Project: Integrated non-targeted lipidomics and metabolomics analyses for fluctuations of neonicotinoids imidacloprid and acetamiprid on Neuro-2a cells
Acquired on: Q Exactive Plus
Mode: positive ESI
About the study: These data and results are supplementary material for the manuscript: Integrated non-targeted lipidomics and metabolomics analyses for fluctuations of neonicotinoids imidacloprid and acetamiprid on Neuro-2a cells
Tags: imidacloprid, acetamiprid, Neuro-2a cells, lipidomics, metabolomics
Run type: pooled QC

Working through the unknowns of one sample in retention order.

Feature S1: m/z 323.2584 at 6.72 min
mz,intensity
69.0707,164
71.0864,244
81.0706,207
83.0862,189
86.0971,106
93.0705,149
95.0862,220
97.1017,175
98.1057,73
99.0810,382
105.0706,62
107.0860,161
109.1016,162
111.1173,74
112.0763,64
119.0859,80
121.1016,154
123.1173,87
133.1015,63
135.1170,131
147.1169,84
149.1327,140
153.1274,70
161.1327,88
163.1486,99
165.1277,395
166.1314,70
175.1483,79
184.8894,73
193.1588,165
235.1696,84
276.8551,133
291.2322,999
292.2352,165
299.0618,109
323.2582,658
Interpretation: Precursor loses CH4O to 291.2322. Fragments with one fitting formula: 165.1277 C11H17O+, 99.0810 C6H11O+, 95.0862 C7H11+, 81.0706 C6H9+, 71.0864 C5H11+.

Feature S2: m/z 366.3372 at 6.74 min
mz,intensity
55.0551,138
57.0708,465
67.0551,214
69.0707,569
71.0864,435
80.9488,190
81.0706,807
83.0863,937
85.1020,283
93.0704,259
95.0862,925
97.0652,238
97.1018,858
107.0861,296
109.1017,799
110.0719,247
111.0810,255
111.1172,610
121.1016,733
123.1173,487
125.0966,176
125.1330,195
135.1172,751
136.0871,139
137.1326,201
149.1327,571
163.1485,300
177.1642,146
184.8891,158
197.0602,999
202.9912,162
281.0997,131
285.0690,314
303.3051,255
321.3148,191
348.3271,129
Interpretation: Fragments: 135.1172 C10H15+, 109.1017 C8H13+, 97.1018 C7H13+, 95.0862 C7H11+, 83.0863 C6H11+, 81.0706 C6H9+. Ion formula C23H44NO2+; adduct and structure open. (p = 0.94)

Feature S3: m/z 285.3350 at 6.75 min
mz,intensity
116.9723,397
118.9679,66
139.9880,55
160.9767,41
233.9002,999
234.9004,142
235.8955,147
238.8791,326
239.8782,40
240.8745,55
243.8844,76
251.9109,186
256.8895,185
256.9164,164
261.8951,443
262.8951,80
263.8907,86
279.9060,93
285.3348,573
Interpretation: Likely inorganic or metal-containing ion. (p = 0.80)

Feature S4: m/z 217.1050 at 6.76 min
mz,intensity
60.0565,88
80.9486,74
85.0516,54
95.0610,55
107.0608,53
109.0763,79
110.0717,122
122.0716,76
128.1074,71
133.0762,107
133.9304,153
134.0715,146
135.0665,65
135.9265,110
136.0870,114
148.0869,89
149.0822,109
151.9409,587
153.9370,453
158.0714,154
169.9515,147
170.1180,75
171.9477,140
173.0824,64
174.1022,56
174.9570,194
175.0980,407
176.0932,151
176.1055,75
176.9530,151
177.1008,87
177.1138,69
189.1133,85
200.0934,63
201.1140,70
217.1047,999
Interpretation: Fragments with one fitting formula: 148.0869 C8H10N3+, 136.0870 C7H10N3+, 134.0715 C7H8N3+, 133.0762 C8H9N2+, 110.0717 C5H8N3+.

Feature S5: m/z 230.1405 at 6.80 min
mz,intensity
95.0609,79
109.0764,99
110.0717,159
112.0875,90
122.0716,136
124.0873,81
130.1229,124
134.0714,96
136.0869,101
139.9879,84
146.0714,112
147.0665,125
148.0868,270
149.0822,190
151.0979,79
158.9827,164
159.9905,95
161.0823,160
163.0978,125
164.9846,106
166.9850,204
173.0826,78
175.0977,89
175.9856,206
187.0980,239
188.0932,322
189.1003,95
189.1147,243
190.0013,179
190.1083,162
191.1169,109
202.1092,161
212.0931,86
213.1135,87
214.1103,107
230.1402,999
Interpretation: Ion formula probably C12H16N5+. The call may need more than this one scan. (p = 0.77)

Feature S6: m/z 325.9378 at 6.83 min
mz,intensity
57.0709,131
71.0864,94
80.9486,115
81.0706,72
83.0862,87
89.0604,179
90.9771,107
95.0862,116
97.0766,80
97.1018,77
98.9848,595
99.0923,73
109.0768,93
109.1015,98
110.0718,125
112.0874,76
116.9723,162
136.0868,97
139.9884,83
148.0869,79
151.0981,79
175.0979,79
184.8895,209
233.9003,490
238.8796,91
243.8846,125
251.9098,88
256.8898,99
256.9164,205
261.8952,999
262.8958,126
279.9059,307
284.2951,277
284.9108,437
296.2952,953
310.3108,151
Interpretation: Likely inorganic or metal-containing ion. (p = 0.80)

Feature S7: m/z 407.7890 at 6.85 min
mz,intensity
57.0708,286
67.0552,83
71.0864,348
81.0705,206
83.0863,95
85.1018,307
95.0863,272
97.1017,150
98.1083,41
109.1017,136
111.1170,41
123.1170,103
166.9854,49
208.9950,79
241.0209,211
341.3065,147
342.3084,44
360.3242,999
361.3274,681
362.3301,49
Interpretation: Fragments with one fitting formula: 109.1017 C8H13+, 97.1017 C7H13+, 95.0863 C7H11+, 85.1018 C6H13+, 81.0705 C6H9+.

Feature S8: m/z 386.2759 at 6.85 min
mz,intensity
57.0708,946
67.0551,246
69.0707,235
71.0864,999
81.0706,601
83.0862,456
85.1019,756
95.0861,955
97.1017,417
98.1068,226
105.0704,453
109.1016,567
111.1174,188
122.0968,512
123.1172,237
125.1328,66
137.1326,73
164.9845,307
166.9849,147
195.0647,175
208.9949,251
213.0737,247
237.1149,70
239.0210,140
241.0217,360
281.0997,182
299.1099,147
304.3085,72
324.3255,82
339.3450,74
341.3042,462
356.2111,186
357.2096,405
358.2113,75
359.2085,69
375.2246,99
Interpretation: Fragments with one fitting formula: 109.1016 C8H13+, 95.0861 C7H11+, 85.1019 C6H13+, 81.0706 C6H9+, 71.0864 C5H11+.

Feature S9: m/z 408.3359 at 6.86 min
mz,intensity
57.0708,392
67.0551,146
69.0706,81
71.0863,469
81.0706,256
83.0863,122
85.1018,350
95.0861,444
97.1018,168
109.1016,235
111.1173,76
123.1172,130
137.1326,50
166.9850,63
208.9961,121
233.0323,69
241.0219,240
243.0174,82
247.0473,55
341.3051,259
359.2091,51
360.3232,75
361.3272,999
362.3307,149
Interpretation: Ion formula probably C23H45NNaO3+. What was isolated is the M+2 isotope of that ion. (p = 0.53)

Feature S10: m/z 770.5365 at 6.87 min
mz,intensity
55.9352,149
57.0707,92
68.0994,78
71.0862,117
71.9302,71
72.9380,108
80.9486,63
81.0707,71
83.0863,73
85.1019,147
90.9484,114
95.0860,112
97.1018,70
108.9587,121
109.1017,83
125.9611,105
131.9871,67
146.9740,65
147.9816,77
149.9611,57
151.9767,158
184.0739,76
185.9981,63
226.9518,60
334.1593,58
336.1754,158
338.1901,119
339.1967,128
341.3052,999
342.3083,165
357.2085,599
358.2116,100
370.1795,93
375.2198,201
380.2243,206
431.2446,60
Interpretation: Fragments with one fitting formula: 109.1017 C8H13+, 95.0860 C7H11+, 85.1019 C6H13+, 83.0863 C6H11+, 71.0862 C5H11+.

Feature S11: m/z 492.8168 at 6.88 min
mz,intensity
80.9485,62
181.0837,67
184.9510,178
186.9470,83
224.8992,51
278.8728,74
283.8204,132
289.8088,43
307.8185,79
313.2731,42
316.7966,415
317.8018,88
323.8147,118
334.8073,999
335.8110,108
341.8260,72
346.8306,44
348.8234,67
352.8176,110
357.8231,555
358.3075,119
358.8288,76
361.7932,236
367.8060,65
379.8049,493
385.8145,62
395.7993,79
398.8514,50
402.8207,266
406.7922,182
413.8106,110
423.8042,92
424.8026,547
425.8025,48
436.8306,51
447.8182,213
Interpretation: Likely inorganic or metal-containing ion. (p = 0.80)

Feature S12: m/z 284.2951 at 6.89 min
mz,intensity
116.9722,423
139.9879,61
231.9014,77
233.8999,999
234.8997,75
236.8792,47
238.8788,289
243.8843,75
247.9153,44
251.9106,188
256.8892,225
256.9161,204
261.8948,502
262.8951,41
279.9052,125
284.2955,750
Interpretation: Likely inorganic or metal-containing ion. (p = 0.80)

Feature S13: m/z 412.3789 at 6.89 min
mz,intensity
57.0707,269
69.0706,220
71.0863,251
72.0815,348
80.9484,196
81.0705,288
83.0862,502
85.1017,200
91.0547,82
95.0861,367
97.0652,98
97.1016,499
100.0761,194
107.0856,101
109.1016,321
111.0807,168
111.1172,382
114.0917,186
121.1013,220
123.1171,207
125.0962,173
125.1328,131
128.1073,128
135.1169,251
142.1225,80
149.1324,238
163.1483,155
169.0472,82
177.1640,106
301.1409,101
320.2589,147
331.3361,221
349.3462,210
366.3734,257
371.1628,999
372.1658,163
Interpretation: Ion formula probably C25H50NO3+. This ion alone may not settle the call. (p = 0.74)

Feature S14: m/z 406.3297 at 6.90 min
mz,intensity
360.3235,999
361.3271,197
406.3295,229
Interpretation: Likely formula C23H45NO3 ([M+Na]+, ion C23H45NNaO3+).

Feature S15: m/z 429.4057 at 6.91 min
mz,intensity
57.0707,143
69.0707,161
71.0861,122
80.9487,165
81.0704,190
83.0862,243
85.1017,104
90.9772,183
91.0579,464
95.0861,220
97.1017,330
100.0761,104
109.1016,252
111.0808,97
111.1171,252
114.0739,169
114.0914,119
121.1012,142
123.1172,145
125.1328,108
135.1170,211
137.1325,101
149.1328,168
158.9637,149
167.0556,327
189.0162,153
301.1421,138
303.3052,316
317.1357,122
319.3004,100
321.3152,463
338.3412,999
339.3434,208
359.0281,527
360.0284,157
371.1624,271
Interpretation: Fragment formulas: 321.3152 C22H41O+, 303.3052 C22H39+, 97.1017 C7H13+. Ion formula probably C25H53N2O3+.

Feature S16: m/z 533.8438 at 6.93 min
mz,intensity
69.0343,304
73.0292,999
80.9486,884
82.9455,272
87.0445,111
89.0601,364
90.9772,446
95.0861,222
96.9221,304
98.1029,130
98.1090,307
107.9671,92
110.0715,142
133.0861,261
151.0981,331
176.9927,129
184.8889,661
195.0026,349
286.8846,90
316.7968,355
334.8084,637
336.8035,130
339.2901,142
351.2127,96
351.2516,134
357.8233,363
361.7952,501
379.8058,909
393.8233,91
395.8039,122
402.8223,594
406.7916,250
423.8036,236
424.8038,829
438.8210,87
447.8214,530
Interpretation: Likely inorganic or metal-containing ion. (p = 0.80)
